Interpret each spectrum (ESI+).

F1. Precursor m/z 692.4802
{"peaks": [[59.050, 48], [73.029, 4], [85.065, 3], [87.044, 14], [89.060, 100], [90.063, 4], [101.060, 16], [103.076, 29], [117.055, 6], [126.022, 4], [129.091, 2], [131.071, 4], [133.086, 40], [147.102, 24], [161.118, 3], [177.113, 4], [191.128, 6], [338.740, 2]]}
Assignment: Ion C32H70NO14+, likely [M+NH4]+ of C32H66O14; structure open. Class: Organooxygen compounds. Confidence 0.73. It comes off at 214 s.
Peak assignments: 59.050 = C3H7O+ | 73.029 = C3H5O2+ | 87.044 = C4H7O2+ | 89.060 = C4H9O2+ | 101.060 = C5H9O2+ | 103.076 = C5H11O2+ | 117.055 = C5H9O3+ | 131.071 = C6H11O3+ | 133.086 = C6H13O3+ | 147.102 = C7H15O3+ | 177.113 = C8H17O4+ | 191.128 = C9H19O4+

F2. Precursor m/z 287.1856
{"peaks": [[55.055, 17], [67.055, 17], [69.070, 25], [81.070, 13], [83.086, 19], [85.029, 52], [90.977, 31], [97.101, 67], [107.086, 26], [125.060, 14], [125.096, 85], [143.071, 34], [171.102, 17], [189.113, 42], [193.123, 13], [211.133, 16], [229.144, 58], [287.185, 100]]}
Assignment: Tentative composition C15H27O5+. Confidence 0.76. It comes off at 214 s.
Peak assignments: 55.055 = C4H7+ | 67.055 = C5H7+ | 69.070 = C5H9+ | 81.070 = C6H9+ | 83.086 = C6H11+ | 85.029 = C4H5O2+ | 97.101 = C7H13+ (C8H14O5 lost) | 107.086 = C8H11+ (C7H16O5 lost) | 125.060 = C7H9O2+ (C8H18O3 lost) | 125.096 = C8H13O+ (C7H14O4 lost) | 143.071 = C7H11O3+ (C8H16O2 lost) | 171.102 = C9H15O3+ (C6H12O2 lost) | 189.113 = C9H17O4+ (C6H10O lost) | 193.123 = C12H17O2+ (C3H10O3 lost) | 211.133 = C12H19O3+ (C3H8O2 lost) | 229.144 = C12H21O4+ (C3H6O lost) | 287.185 = precursor

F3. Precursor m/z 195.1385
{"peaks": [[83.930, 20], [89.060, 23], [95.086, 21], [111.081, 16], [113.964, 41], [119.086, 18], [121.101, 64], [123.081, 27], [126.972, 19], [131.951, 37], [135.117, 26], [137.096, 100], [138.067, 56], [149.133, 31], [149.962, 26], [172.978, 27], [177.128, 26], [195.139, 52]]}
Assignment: Ion C12H19O2+, likely [M+H]+ of C12H18O2; structure open. Confidence 0.81. It comes off at 215 s.
Peak assignments: 95.086 = C7H11+ (C5H8O2 lost) | 111.081 = C7H11O+ (C5H8O lost) | 119.086 = C9H11+ (C3H8O2 lost) | 121.101 = C9H13+ (C3H6O2 lost) | 123.081 = C8H11O+ (C4H8O lost) | 135.117 = C10H15+ (C2H4O2 lost) | 137.096 = C9H13O+ (C3H6O lost) | 149.133 = C11H17+ (CH2O2 lost) | 177.128 = C12H17O+ (H2O lost) | 195.139 = precursor

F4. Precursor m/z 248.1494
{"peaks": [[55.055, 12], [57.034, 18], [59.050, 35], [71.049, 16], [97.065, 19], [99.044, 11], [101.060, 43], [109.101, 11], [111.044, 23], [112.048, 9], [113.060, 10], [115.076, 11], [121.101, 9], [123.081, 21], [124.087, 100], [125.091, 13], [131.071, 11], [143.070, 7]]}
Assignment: Tentative composition C11H22NO5+. This scan alone may not settle the call. Confidence 0.73. It comes off at 216 s.
Peak assignments: 55.055 = C4H7+ (C7H15NO5 lost) | 57.034 = C3H5O+ (C8H17NO4 lost) | 59.050 = C3H7O+ (C8H15NO4 lost) | 71.049 = C4H7O+ (C7H15NO4 lost) | 97.065 = C6H9O+ (C5H13NO4 lost) | 99.044 = C5H7O2+ (C6H15NO3 lost) | 101.060 = C5H9O2+ (C6H13NO3 lost) | 109.101 = C8H13+ (C3H9NO5 lost) | 111.044 = C6H7O2+ (C5H15NO3 lost) | 113.060 = C6H9O2+ (C5H13NO3 lost) | 115.076 = C6H11O2+ (C5H11NO3 lost) | 121.101 = C9H13+ (C2H9NO5 lost) | 123.081 = C8H11O+ (C3H11NO4 lost) | 131.071 = C6H11O3+ (C5H11NO2 lost) | 143.070 = C7H11O3+ (C4H11NO2 lost)

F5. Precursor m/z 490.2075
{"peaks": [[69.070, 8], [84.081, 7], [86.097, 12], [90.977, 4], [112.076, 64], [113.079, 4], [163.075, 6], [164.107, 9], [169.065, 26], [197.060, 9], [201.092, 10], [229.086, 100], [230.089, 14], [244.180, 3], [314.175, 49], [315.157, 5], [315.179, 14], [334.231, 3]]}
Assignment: Ion C25H32NO9+, likely [M+H]+ of C25H31NO9; structure open. Class: Organooxygen compounds. Confidence 0.88. It comes off at 217 s.
Peak assignments: 69.070 = C5H9+ | 84.081 = C5H10N+ | 86.097 = C5H12N+ | 112.076 = C6H10NO+ | 163.075 = C10H11O2+ | 164.107 = C10H14NO+ | 169.065 = C12H9O+ | 197.060 = C13H9O2+ | 201.092 = C13H13O2+ | 229.086 = C14H13O3+ | 314.175 = C19H24NO3+ (C6H8O6 lost)
Possible structures for C25H31NO9 [M+H]+ (probability): 0.15 COc1cc(C=CC=CC=CC(=O)N2CCCCC2)ccc1OC1OC(C(=O)O)C(O)C(O)C1O (in silico) | 0.85 other

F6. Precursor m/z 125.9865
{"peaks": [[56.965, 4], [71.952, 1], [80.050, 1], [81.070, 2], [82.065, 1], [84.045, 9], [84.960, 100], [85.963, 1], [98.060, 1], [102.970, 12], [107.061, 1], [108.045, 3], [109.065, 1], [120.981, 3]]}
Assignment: Likely calcium adduct ion: CaC3H4NO2+. Confidence 0.65. It comes off at 218 s.

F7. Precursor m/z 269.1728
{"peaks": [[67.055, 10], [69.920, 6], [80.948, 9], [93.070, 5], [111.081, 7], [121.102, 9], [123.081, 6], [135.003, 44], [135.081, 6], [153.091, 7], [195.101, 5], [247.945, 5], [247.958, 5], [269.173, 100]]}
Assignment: The ion is C13H26NaO4+. This ion alone may not settle the call. It comes off at 218 s.

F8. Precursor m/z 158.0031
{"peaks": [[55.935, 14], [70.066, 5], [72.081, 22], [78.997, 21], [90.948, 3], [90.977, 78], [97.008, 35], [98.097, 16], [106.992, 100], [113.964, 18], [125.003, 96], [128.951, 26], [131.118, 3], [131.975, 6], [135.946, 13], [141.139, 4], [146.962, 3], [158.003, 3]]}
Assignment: No annotation. It comes off at 218 s.

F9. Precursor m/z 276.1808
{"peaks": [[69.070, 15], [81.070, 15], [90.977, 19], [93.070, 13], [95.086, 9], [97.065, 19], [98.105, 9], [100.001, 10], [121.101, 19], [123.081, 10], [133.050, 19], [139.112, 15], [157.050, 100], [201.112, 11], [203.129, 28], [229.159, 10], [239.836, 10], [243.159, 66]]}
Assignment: Tentative composition C13H26NO5+. It comes off at 218 s.

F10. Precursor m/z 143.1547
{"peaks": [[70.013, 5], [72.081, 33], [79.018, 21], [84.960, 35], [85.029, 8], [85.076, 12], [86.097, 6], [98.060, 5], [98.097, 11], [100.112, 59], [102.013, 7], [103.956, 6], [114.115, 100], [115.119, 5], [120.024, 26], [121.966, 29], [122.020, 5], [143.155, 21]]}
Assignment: Ion C8H19N2+, likely [M+H]+ of C8H18N2; structure open. Confidence 0.84. It comes off at 219 s.
Peak assignments: 72.081 = C4H10N+ (C4H9N lost) | 85.076 = C4H9N2+ (C4H10 lost) | 86.097 = C5H12N+ (C3H7N lost) | 98.097 = C6H12N+ (C2H7N lost) | 100.112 = C6H14N+ (C2H5N lost) | 143.155 = precursor

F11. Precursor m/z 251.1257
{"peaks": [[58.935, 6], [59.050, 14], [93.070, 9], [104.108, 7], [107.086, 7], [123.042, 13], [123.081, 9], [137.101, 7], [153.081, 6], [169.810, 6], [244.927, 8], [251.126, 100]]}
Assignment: Tentative composition C12H20NaO4+. Confidence 0.71. It comes off at 219 s.
Peak assignments: 59.050 = C3H7O+ (C9H13NaO3 lost) | 93.070 = C7H9+ (C5H11NaO4 lost) | 107.086 = C8H11+ (C4H9NaO4 lost) | 123.042 = C5H8NaO2+ (C7H12O2 lost) | 123.081 = C8H11O+ (C4H9NaO3 lost) | 251.126 = precursor

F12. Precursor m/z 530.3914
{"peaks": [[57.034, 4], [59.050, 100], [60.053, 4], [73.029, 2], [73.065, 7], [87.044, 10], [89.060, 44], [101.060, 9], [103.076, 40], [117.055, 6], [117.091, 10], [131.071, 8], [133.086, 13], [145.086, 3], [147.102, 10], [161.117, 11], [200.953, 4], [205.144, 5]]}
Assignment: Tentative composition C25H56NO10+. Confidence 0.60. It comes off at 220 s.
Peak assignments: 59.050 = C3H7O+ | 73.065 = C4H9O+ | 87.044 = C4H7O2+ | 89.060 = C4H9O2+ | 101.060 = C5H9O2+ | 103.076 = C5H11O2+ | 117.055 = C5H9O3+ | 117.091 = C6H13O2+ | 131.071 = C6H11O3+ | 133.086 = C6H13O3+ | 147.102 = C7H15O3+ | 161.117 = C8H17O3+ | 205.144 = C10H21O4+
Possible structures for C25H52O10 [M+NH4]+ (probability): 0.44 CCCCCCOCCOCCOCCOCCOCCOCCOCCOCCOCCOC | 0.56 other

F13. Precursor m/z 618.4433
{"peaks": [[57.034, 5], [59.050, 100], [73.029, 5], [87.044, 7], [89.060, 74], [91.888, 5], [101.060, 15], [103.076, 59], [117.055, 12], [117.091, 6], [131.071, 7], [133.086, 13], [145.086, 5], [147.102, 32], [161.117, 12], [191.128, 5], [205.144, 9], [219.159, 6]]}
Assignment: Ion C29H64NO12+, likely [M+NH4]+ of C29H60O12; structure open. Class: Organooxygen compounds. Confidence 0.85. It comes off at 222 s.
Peak assignments: 57.034 = C3H5O+ | 59.050 = C3H7O+ | 73.029 = C3H5O2+ | 87.044 = C4H7O2+ | 89.060 = C4H9O2+ | 101.060 = C5H9O2+ | 103.076 = C5H11O2+ | 117.055 = C5H9O3+ | 117.091 = C6H13O2+ | 131.071 = C6H11O3+ | 133.086 = C6H13O3+ | 145.086 = C7H13O3+ | 147.102 = C7H15O3+ | 161.117 = C8H17O3+ | 191.128 = C9H19O4+ | 205.144 = C10H21O4+ | 219.159 = C11H23O4+
Possible structures for C29H60O12 [M+NH4]+ (probability): 0.44 CCCCCCOCCOCCOCCOCCOCCOCCOCCOCCOCCOCCOCCOC | 0.56 other

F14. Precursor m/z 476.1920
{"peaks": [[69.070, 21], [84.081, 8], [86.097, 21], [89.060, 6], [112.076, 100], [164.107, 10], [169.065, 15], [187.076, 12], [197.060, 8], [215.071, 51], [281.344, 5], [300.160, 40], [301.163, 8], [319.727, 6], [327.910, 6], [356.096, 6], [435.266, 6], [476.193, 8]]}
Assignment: Ion C24H30NO9+, likely [M+H]+ of C24H29NO9; structure open. Confidence 0.82. It comes off at 222 s.
Peak assignments: 69.070 = C5H9+ | 84.081 = C5H10N+ | 86.097 = C5H12N+ | 89.060 = C4H9O2+ | 112.076 = C6H10NO+ | 164.107 = C10H14NO+ | 169.065 = C12H9O+ | 187.076 = C12H11O2+ | 197.060 = C13H9O2+ | 215.071 = C13H11O3+ | 300.160 = C18H22NO3+ (C6H8O6 lost) | 476.193 = precursor

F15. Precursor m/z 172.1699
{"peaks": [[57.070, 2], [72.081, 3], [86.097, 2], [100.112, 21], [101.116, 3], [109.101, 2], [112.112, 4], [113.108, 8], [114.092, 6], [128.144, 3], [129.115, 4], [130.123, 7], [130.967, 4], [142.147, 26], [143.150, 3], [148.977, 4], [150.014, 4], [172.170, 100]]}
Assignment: The ion is C10H22NO+. It comes off at 223 s.

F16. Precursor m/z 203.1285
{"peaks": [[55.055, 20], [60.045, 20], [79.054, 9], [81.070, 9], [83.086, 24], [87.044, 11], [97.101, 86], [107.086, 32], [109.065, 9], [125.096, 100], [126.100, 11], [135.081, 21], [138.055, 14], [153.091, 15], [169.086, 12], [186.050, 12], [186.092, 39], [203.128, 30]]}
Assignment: [M+H]+ of C10H18O4; a weak lead is Sebacic acid, O=C(O)CCCCCCCCC(=O)O or something close to it. Confidence 0.68. It comes off at 223 s.
Peak assignments: 55.055 = C4H7+ (C6H12O4 lost) | 79.054 = C6H7+ (C4H12O4 lost) | 81.070 = C6H9+ (C4H10O4 lost) | 83.086 = C6H11+ (C4H8O4 lost) | 87.044 = C4H7O2+ (C6H12O2 lost) | 97.101 = C7H13+ (C3H6O4 lost) | 107.086 = C8H11+ (C2H8O4 lost) | 109.065 = C7H9O+ (C3H10O3 lost) | 125.096 = C8H13O+ (C2H6O3 lost) | 135.081 = C9H11O+ (CH8O3 lost) | 153.091 = C9H13O2+ (CH6O2 lost) | 169.086 = C9H13O3+ (CH6O lost) | 203.128 = precursor
Possible structures for C10H18O4 [M+H]+ (probability): 0.30 COC(=O)CCCCCCCC(=O)O | 0.15 Sebacic acid, O=C(O)CCCCCCCCC(=O)O | 0.55 other

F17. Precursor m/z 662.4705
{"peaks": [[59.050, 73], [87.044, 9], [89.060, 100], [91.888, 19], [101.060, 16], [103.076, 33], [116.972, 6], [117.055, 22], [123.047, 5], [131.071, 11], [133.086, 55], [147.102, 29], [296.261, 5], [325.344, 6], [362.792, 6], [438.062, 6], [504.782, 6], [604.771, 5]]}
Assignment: Tentative composition C31H68NO13+. Class: Organooxygen compounds. Confidence 0.81. It comes off at 225 s.
Peak assignments: 59.050 = C3H7O+ | 87.044 = C4H7O2+ | 89.060 = C4H9O2+ | 101.060 = C5H9O2+ | 103.076 = C5H11O2+ | 117.055 = C5H9O3+ | 131.071 = C6H11O3+ | 133.086 = C6H13O3+ | 147.102 = C7H15O3+
Possible structures for C31H64O13 [M+NH4]+ (probability): 0.49 CCCCCCOCCOCCOCCOCCOCCOCCOCCOCCOCCOCCOCCOCCOC | 0.51 other

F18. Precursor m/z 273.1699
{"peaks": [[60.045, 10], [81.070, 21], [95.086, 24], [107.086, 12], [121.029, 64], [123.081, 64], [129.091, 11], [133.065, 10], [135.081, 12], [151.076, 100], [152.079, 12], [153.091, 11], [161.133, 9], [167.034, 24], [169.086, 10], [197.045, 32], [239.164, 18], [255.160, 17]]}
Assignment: Tentative composition C14H25O5+. Confidence 0.59. It comes off at 226 s.
Peak assignments: 81.070 = C6H9+ (C8H16O5 lost) | 95.086 = C7H11+ (C7H14O5 lost) | 107.086 = C8H11+ (C6H14O5 lost) | 121.029 = C7H5O2+ (C7H20O3 lost) | 123.081 = C8H11O+ (C6H14O4 lost) | 129.091 = C7H13O2+ (C7H12O3 lost) | 133.065 = C9H9O+ (C5H16O4 lost) | 135.081 = C9H11O+ (C5H14O4 lost) | 153.091 = C9H13O2+ (C5H12O3 lost) | 161.133 = C12H17+ (C2H8O5 lost) | 169.086 = C9H13O3+ (C5H12O2 lost) | 255.160 = C14H23O4+ (H2O lost)

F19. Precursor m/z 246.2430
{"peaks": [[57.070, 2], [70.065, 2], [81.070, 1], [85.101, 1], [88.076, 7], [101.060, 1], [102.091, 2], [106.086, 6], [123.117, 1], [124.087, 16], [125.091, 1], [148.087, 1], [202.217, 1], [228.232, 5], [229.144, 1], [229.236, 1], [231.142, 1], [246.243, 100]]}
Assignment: The ion is C14H32NO2+. Class: Fatty Acyls. Confidence 1.00. It comes off at 226 s.
Peak assignments: 57.070 = C4H9+ (C10H23NO2 lost) | 81.070 = C6H9+ (C8H23NO2 lost) | 228.232 = C14H30NO+ (H2O lost) | 246.243 = precursor

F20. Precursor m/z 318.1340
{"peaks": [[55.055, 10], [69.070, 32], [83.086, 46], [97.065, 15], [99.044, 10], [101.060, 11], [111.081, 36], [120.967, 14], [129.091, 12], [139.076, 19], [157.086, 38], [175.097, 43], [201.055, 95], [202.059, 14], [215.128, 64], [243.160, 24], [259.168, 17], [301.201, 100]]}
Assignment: Tentative composition C17H20NO5+. Confidence 0.58. It comes off at 227 s.
Peak assignments: 55.055 = C4H7+ | 69.070 = C5H9+ | 83.086 = C6H11+ | 97.065 = C6H9O+ | 99.044 = C5H7O2+ | 101.060 = C5H9O2+ | 111.081 = C7H11O+ | 129.091 = C7H13O2+ (C10H7NO3 lost) | 139.076 = C8H11O2+ (C9H9NO3 lost) | 157.086 = C8H13O3+ (C9H7NO2 lost) | 175.097 = C8H15O4+ (C9H5NO lost) | 201.055 = C12H9O3+ (C5H11NO2 lost)
Possible structures (probability): 0.29 CC=C(C)C(=O)OC1c2c(ccc3ccc(=O)oc23)OC1C as [M+NH4]+ | 0.04 CC(C)C(NC(=O)C=CC=Cc1ccc2c(c1)OCO2)C(=O)O as [M+H]+ | 0.04 CC(C)=CC(=O)OC1c2c(ccc3ccc(=O)oc23)OC1C as [M+NH4]+ (in silico) | 0.63 other

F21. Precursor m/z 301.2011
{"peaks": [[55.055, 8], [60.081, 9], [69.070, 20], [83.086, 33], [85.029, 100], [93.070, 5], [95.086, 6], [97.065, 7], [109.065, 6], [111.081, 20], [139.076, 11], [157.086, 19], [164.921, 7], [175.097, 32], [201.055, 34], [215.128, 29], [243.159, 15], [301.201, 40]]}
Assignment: Tentative composition C16H29O5+. This scan alone may not settle the call. Confidence 0.72. It comes off at 228 s.
Peak assignments: 55.055 = C4H7+ | 69.070 = C5H9+ | 83.086 = C6H11+ | 85.029 = C4H5O2+ | 93.070 = C7H9+ | 95.086 = C7H11+ | 97.065 = C6H9O+ | 109.065 = C7H9O+ (C9H20O4 lost) | 111.081 = C7H11O+ (C9H18O4 lost) | 139.076 = C8H11O2+ (C8H18O3 lost) | 157.086 = C8H13O3+ (C8H16O2 lost) | 175.097 = C8H15O4+ (C8H14O lost) | 215.128 = C11H19O4+ (C5H10O lost) | 243.159 = C13H23O4+ (C3H6O lost) | 301.201 = precursor

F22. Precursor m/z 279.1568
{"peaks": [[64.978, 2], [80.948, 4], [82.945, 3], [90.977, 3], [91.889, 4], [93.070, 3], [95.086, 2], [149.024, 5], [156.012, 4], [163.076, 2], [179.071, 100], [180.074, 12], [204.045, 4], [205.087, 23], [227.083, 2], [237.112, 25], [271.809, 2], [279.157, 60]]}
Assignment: The ion is C14H24NaO4+. This ion alone may not settle the call. Much of the strong signal is not assigned to this ion. It comes off at 228 s.

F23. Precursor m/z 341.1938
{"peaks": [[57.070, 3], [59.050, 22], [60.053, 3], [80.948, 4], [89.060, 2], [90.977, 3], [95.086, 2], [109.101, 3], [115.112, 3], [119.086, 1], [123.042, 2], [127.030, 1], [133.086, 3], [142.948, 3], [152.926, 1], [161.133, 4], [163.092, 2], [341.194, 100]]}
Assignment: Ion C16H30NaO6+, likely [M+Na]+ of C16H30O6; structure open. This scan alone may not settle the call. Confidence 0.84. It comes off at 228 s.
Peak assignments: 57.070 = C4H9+ | 59.050 = C3H7O+ | 89.060 = C4H9O2+ | 95.086 = C7H11+ | 109.101 = C8H13+ | 115.112 = C7H15O+ | 119.086 = C9H11+ | 123.042 = C5H8NaO2+ | 133.086 = C6H13O3+ | 161.133 = C12H17+ (C4H13NaO6 lost) | 341.194 = precursor

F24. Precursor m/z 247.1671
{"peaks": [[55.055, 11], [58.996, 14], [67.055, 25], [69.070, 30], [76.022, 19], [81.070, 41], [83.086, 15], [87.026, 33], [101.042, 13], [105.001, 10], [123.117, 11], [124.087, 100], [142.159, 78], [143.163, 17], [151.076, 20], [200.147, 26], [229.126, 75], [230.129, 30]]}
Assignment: Tentative composition C12H19N6+. This scan alone may not settle the call. It comes off at 228 s.

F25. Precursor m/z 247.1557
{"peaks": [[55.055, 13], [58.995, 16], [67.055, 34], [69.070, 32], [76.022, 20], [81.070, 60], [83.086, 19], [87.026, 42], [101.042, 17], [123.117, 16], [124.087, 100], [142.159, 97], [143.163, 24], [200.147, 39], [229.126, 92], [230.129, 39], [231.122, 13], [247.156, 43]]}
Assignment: The ion is C12H24NO2S+. Class: Carboxylic acids and derivatives. What was isolated is the M+1 isotope of that ion. Confidence 0.94. It comes off at 229 s.

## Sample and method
Sample origin: Homo sapiens
Mass spectrometer: Q Exactive
Study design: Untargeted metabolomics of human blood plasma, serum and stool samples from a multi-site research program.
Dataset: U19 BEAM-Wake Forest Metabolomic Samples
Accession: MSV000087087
